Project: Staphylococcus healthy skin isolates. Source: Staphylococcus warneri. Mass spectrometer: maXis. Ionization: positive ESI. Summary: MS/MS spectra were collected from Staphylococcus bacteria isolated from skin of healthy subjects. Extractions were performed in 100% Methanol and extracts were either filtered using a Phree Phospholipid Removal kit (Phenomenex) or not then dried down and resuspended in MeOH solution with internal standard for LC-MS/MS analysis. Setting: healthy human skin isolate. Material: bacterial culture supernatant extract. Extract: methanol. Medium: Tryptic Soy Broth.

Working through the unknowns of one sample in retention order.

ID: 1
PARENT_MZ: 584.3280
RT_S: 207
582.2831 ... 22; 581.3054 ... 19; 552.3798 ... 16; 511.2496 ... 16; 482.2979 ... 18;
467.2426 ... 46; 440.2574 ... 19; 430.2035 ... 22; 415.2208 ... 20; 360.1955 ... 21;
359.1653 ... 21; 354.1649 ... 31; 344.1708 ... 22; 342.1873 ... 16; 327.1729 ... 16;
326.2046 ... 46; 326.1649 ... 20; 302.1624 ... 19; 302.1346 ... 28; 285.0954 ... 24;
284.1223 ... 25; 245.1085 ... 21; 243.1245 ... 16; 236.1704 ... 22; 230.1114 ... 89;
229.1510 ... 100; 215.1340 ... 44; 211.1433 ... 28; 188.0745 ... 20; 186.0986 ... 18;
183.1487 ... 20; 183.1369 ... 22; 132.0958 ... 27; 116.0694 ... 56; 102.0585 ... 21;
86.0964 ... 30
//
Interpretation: Small ions: 116.0694 C5H10NO2+, 86.0964 C5H12N+.

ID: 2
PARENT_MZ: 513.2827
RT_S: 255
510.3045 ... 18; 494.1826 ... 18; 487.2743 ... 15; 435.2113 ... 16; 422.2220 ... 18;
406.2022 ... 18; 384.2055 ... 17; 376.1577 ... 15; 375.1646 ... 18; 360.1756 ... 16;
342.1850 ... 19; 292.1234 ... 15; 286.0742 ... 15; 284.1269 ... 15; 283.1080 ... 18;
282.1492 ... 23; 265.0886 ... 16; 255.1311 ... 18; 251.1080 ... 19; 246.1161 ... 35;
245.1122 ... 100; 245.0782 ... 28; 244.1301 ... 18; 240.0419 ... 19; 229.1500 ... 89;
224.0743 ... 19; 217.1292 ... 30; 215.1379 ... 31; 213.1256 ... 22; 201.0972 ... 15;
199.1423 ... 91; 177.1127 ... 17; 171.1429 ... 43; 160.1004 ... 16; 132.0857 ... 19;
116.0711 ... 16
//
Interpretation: Mass differences fit C3H9NO2 to 422.2220. Small ions: 116.0711 C5H10NO2+.

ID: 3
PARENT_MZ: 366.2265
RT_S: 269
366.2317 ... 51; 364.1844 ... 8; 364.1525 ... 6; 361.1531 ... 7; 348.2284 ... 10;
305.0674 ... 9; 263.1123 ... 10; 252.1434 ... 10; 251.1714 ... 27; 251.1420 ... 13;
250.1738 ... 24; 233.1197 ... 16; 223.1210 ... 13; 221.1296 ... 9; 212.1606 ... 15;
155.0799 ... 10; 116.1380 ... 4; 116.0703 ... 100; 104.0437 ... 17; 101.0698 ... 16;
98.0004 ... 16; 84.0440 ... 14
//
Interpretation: Small ions: 116.0703 C5H10NO2+, 101.0698 C4H9N2O+.

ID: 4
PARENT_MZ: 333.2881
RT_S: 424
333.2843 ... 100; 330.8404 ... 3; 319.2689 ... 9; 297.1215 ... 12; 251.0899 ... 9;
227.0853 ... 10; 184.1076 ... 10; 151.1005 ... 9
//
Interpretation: Best ion formula, uncertain: C19H39O4+. What was isolated is the M+2 isotope of that ion.

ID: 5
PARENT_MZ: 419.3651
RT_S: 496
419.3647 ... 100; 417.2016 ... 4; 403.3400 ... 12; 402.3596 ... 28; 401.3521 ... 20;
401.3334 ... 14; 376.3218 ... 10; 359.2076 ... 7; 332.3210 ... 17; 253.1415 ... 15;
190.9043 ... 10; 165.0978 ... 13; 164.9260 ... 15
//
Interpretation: Tentative formulas, best first: C26H47N2O2+ (47% of fragment height). Mass differences fit H2O to 401.3521.

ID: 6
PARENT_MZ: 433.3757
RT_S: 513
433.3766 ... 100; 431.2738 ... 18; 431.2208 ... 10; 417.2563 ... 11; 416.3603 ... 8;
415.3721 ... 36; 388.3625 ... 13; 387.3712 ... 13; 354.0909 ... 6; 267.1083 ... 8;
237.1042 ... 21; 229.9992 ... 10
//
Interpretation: Best ion formula, uncertain: C27H49N2O2+.
